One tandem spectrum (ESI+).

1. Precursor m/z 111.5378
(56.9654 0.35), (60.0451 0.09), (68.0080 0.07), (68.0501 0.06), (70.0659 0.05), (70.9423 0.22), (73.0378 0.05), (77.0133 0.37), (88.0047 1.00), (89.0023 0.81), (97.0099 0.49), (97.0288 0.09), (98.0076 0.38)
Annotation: Formula: undetermined. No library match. Retention time: 32 s.

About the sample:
Instrument: Q Exactive Plus
Sample: setting: city: Harrah; method: C18 reverse phase, positive mode, Q Exactive Plus; material: backyard soil; state: OK; extract: methanol/dichloromethane/ethyl acetate/acetonitrile 1:1:1:1
Project: Universtiy of Oklahoma USA soils 2019
